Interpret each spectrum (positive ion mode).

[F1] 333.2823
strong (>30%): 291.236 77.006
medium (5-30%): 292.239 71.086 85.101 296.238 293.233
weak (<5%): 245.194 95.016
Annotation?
Precursor loses C3H6 to 291.236. Small ions: 85.101 C6H13+, 71.086 C5H11+. Formula candidates: C19H41O2S+ (score 0.11, explains 66%). tR 31.5 min.

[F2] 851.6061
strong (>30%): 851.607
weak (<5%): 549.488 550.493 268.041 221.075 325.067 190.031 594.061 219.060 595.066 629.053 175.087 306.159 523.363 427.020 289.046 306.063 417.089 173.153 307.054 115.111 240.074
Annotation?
Tentative composition C43H88NaO14+. This ion alone may not settle the call. tR 31.5 min.

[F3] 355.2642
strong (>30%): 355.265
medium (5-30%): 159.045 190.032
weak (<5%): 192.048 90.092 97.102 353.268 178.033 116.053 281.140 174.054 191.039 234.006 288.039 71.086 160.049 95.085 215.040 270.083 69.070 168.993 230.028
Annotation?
Small ions: 97.102 C7H13+, 90.092 C4H12NO+, 71.086 C5H11+. tR 31.5 min.

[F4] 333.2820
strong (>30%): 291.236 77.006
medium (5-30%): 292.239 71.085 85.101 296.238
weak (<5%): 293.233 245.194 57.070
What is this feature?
Precursor loses C3H6 to 291.236. Small ions: 85.101 C6H13+, 71.085 C5H11+. Formula candidates: C19H41O2S+ (score 0.18, explains 70%). tR 31.4 min.

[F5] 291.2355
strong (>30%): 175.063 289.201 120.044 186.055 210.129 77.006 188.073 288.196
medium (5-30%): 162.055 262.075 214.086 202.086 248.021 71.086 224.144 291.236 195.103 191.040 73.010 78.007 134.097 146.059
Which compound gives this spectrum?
Tentative composition C16H35O2S+. A better scan would help confirm this. Some main peaks are unassigned, so the spectrum may be mixed. tR 31.5 min.

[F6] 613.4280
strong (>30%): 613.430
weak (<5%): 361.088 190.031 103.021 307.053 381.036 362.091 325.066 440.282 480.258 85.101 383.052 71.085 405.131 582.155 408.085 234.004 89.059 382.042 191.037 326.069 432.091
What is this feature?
Small ions: 89.059 C4H9O2+, 85.101 C6H13+, 71.085 C5H11+. tR 31.5 min.

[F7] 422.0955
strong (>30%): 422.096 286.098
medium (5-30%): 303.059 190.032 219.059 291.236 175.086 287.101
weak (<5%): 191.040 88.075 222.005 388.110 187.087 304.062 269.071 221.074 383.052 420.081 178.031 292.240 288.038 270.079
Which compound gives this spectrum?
Small ions: 88.075 C4H10NO+. Formula candidates: C19H17N3NaO7+ (score 0.12, explains 80%). tR 31.5 min.

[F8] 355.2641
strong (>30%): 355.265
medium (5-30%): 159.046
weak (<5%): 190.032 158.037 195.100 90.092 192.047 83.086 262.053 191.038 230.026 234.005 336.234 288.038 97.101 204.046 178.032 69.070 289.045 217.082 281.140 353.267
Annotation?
Small ions: 97.101 C7H13+, 90.092 C4H12NO+, 83.086 C6H11+. tR 31.4 min.

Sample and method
Source: Pseudomonas aeruginosa
Instrument: maXis
Preparation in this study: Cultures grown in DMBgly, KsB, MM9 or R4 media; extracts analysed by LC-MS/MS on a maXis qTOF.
Strain: TUEPA
Medium: DMBgly
Title: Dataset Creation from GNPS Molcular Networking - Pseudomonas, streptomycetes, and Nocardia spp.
